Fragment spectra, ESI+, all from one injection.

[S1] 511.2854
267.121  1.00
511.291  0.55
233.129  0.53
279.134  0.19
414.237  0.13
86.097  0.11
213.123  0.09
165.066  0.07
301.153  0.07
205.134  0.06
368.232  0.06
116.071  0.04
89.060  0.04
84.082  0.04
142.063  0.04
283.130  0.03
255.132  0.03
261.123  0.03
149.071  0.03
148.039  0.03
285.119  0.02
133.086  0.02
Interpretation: Fragments with one fitting formula: 86.097 C5H12N+. Formula candidates: C22H43N2O11+ (score 0.11, explains 97%). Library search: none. Retention time: 300 s.

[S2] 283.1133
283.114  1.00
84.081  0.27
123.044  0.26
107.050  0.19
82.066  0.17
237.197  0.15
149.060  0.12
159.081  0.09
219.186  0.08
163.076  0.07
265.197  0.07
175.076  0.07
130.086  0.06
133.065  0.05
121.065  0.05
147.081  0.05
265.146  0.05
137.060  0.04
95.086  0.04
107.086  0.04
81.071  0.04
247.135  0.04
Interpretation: Fragments with one fitting formula: 130.086 C6H12NO2+, 123.044 C7H7O2+, 121.065 C8H9O+, 107.086 C8H11+, 107.050 C7H7O+, 95.086 C7H11+, 84.081 C5H10N+, 82.066 C5H8N+, 81.071 C6H9+. No confident formula. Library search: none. Retention time: 264 s.

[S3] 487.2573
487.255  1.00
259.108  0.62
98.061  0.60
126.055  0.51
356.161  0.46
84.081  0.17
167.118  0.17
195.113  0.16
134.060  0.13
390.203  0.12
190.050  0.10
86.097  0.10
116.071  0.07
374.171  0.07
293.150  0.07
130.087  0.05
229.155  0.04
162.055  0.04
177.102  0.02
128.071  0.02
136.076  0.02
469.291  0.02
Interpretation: Fragments with one fitting formula: 167.118 C9H15N2O+, 130.087 C6H12NO2+, 126.055 C6H8NO2+, 116.071 C5H10NO2+, 98.061 C5H8NO+, 86.097 C5H12N+, 84.081 C5H10N+. No confident formula. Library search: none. Retention time: 250 s.

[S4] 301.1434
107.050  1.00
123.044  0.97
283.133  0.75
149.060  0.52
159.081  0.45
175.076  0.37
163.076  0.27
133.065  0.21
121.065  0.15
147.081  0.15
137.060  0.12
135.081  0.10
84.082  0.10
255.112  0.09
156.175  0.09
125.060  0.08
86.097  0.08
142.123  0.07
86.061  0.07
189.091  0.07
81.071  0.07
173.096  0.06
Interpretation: Neutral losses: H2O to 283.133. Fragments with one fitting formula: 156.175 C10H22N+, 142.123 C8H16NO+, 135.081 C9H11O+, 125.060 C7H9O2+, 123.044 C7H7O2+, 121.065 C8H9O+, 107.050 C7H7O+, 86.097 C5H12N+, 86.061 C4H8NO+, 84.082 C5H10N+, 81.071 C6H9+. No confident formula. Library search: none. Retention time: 264 s.

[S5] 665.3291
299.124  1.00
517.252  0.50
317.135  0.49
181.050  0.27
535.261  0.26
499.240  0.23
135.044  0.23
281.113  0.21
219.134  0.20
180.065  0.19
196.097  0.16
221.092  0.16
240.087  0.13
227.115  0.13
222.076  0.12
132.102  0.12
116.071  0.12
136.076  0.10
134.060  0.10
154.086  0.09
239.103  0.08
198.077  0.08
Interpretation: Fragments with one fitting formula: 136.076 C8H10NO+, 132.102 C6H14NO2+, 116.071 C5H10NO2+. Formula candidates: C33H49N2O12+ (score 0.17, explains 100%). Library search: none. Retention time: 162 s.

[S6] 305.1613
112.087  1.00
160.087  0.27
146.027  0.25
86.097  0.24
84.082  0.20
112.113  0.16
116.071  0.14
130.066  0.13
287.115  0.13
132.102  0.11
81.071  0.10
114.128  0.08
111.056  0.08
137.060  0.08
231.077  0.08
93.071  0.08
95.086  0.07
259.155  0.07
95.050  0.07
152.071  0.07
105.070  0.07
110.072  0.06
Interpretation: Formula candidates: C15H21N4O3+ (score 0.83, explains 89%). The first would be C15H20N4O3 as [M+H]+. Under C15H21N4O3+: assigned ions: 259.155 C14H19N4O+, 231.077 C12H11N2O3+, 160.087 C9H10N3+, 152.071 C8H10NO2+, 137.060 C8H9O2+, 132.102 C6H14NO2+, 130.066 C9H8N+, 116.071 C5H10NO2+, 114.128 C7H16N+, 112.113 C7H14N+, 112.087 C5H10N3+, 111.056 C5H7N2O+, 110.072 C5H8N3+, 105.070 C8H9+, 95.086 C7H11+, 95.050 C6H7O+, 93.071 C7H9+, 86.097 C5H12N+, 84.082 C5H10N+, 81.071 C6H9+. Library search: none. Retention time: 231 s.

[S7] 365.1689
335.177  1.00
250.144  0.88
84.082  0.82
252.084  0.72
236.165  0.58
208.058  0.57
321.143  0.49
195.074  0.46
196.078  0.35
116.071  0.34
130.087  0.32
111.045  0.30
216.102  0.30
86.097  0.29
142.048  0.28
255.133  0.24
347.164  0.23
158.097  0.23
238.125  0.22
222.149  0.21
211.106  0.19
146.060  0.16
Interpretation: Fragments with one fitting formula: 158.097 C11H12N+, 130.087 C6H12NO2+, 116.071 C5H10NO2+, 111.045 C6H7O2+, 86.097 C5H12N+, 84.082 C5H10N+. No confident formula. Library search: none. Retention time: 205 s.

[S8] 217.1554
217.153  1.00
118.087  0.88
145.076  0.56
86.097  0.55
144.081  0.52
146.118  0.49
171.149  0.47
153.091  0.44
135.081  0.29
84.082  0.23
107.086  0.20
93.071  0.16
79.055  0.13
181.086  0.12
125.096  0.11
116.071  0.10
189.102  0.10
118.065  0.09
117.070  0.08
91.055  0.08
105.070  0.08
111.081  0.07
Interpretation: Fragments with one fitting formula: 146.118 C7H16NO2+, 125.096 C8H13O+, 118.087 C5H12NO2+, 116.071 C5H10NO2+, 111.081 C7H11O+, 107.086 C8H11+, 93.071 C7H9+, 86.097 C5H12N+, 84.082 C5H10N+, 79.055 C6H7+. No confident formula. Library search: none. Retention time: 177 s.

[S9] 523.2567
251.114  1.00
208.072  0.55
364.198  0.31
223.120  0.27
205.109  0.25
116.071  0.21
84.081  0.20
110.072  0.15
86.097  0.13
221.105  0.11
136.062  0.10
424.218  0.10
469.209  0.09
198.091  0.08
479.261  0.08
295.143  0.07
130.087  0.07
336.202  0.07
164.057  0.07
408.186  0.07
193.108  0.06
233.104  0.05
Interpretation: Fragments with one fitting formula: 164.057 C6H6N5O+, 136.062 C5H6N5+, 130.087 C6H12NO2+, 116.071 C5H10NO2+, 86.097 C5H12N+, 84.081 C5H10N+. No confident formula. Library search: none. Retention time: 185 s.

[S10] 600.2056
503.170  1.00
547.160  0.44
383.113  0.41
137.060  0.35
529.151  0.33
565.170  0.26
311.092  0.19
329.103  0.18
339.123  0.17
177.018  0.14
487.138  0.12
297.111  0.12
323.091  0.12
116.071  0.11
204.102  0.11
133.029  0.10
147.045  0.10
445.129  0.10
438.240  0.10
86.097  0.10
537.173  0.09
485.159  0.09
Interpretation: Ion C30H34NO12+, likely [M+NH4]+ of C30H30O12; structure open. A better scan would help confirm this. Estimated probability 0.80. Retention time: 345 s.
Assigned peaks: 565.170 = C30H29O11+ (H2O + NH3 lost); 547.160 = C30H27O10+ (2 H2O + NH3 lost); 529.151 = C30H25O9+ (H9NO3 lost); 503.170 = C29H27O8+ (CH7NO4 lost); 487.138 = C28H23O8+; 485.159 = C29H25O7+; 383.113 = C21H19O7+; 339.123 = C20H19O5+; 329.103 = C18H17O6+; 323.091 = C19H15O5+; 311.092 = C18H15O5+; 204.102 = C12H14NO2+; 177.018 = C9H5O4+; 147.045 = C9H7O2+; 137.060 = C8H9O2+; 133.029 = C8H5O2+

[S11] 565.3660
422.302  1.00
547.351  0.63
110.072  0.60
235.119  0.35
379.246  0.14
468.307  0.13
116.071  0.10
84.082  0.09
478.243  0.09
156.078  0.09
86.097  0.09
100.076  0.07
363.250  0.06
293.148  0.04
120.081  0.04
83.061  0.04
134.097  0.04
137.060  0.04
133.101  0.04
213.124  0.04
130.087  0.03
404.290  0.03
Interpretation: Fragments with one fitting formula: 116.071 C5H10NO2+, 100.076 C5H10NO+, 86.097 C5H12N+, 84.082 C5H10N+. No confident formula. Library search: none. Retention time: 327 s.

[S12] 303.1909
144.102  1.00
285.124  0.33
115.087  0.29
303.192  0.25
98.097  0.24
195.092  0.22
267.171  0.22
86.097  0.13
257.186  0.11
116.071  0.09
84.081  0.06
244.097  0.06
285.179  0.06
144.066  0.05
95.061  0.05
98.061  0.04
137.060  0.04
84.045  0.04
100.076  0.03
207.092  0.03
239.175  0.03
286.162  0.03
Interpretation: Ion C14H27N2O5+, likely [M+H]+ of C14H26N2O5; structure open. Likely class: Carboxylic acids and derivatives. Estimated probability 0.75. Retention time: 178 s.
Assigned peaks: 303.192 = C14H27N2O5+ precursor; 267.171 = C14H23N2O3+ (2 H2O lost); 257.186 = C13H25N2O3+ (CH2O2 lost); 144.102 = C7H14NO2+; 144.066 = C6H10NO3+; 116.071 = C5H10NO2+; 115.087 = C5H11N2O+; 98.097 = C6H12N+; 95.061 = C5H7N2+; 86.097 = C5H12N+; 84.081 = C5H10N+

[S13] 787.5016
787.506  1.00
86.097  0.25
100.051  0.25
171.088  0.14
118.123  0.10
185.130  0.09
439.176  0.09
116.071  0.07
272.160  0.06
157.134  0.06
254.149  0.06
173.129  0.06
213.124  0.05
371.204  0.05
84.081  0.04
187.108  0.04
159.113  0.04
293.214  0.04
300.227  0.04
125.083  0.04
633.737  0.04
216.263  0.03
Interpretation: Fragments with one fitting formula: 171.088 C6H11N4O2+, 159.113 C7H15N2O2+, 125.083 C5H9N4+, 118.123 C6H16NO+, 116.071 C5H10NO2+, 86.097 C5H12N+, 84.081 C5H10N+. No confident formula. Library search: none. Retention time: 335 s.

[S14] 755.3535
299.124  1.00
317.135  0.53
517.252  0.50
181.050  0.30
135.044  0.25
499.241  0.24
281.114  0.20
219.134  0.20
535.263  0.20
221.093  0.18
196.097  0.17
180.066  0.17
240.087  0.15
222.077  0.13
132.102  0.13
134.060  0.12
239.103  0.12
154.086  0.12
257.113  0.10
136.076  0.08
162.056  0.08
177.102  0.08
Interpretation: Fragments with one fitting formula: 136.076 C8H10NO+, 132.102 C6H14NO2+. No confident formula. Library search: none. Retention time: 169 s.

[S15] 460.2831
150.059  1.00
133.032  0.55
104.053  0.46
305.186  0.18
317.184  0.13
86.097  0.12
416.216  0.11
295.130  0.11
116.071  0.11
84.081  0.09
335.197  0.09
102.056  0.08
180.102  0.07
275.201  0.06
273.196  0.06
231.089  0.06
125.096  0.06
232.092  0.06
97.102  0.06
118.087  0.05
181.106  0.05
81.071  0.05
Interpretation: Fragments with one fitting formula: 125.096 C8H13O+, 118.087 C5H12NO2+, 116.071 C5H10NO2+, 102.056 C4H8NO2+, 97.102 C7H13+, 86.097 C5H12N+, 84.081 C5H10N+, 81.071 C6H9+. No confident formula. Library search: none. Retention time: 288 s.

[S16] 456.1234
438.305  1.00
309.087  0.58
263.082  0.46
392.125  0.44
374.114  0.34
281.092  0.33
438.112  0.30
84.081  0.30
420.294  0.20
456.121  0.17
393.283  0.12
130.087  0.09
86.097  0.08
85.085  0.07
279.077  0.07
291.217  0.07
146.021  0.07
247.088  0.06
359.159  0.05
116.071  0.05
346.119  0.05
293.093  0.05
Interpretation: Neutral losses: H2O to 438.112. Fragments with one fitting formula: 130.087 C6H12NO2+, 116.071 C5H10NO2+, 86.097 C5H12N+, 84.081 C5H10N+. No confident formula. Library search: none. Retention time: 329 s.

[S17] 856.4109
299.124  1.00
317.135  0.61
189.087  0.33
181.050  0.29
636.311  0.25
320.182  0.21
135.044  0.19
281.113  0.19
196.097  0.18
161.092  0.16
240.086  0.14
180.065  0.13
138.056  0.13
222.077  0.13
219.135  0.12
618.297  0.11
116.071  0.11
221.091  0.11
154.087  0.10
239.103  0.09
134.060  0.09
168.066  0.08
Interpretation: Fragments with one fitting formula: 168.066 C8H10NO3+, 161.092 C6H13N2O3+, 154.087 C8H12NO2+, 138.056 C7H8NO2+, 116.071 C5H10NO2+. No confident formula. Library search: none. Retention time: 184 s.

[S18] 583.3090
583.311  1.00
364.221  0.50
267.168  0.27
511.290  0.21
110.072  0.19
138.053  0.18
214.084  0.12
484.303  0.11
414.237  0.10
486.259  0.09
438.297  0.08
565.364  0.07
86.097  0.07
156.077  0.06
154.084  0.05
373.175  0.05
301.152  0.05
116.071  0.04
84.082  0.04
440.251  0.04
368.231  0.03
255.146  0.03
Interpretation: Fragments with one fitting formula: 156.077 C6H10N3O2+, 116.071 C5H10NO2+, 110.072 C5H8N3+, 86.097 C5H12N+, 84.082 C5H10N+. No confident formula. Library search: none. Retention time: 312 s.

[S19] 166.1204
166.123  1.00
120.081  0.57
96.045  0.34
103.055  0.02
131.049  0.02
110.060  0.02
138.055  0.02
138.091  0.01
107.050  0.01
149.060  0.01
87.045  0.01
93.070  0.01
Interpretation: Fragments with one fitting formula: 120.081 C8H10N+. No confident formula. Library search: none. Retention time: 164 s.

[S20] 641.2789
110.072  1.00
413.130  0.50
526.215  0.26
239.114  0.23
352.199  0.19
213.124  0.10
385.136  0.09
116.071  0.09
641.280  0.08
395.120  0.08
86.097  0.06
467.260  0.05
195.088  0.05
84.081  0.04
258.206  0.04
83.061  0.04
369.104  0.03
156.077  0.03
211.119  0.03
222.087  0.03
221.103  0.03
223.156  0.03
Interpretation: Fragments with one fitting formula: 116.071 C5H10NO2+, 86.097 C5H12N+. No confident formula. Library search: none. Retention time: 219 s.

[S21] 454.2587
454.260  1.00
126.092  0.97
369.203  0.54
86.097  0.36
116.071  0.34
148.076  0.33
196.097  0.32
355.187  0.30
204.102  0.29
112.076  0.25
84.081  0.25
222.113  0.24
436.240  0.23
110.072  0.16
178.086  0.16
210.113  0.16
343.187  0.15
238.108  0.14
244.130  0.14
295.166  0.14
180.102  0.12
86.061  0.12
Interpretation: Fragments with one fitting formula: 126.092 C7H12NO+, 116.071 C5H10NO2+, 112.076 C6H10NO+, 86.097 C5H12N+, 86.061 C4H8NO+, 84.081 C5H10N+. No confident formula. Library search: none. Retention time: 203 s.

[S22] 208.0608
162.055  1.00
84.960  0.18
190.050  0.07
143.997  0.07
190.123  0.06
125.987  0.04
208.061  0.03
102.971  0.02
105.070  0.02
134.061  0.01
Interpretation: Ion C10H10NO4+, likely [M+H]+ of C10H9NO4; structure open. Estimated probability 0.89. Retention time: 186 s.
Assigned peaks: 208.061 = C10H10NO4+ precursor; 190.050 = C10H8NO3+ (H2O lost); 162.055 = C9H8NO2+ (CH2O2 lost)

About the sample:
Organism or sample type: Mus musculus
Mass spectrometer: Q Exactive
Study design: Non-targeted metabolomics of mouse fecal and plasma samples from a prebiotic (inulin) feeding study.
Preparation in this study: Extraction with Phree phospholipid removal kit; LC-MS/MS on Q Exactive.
Extract: Phree phospholipid removal kit
Treatment: inulin prebiotic
Material: feces
Project: Plasma and Fecal Samples
Repository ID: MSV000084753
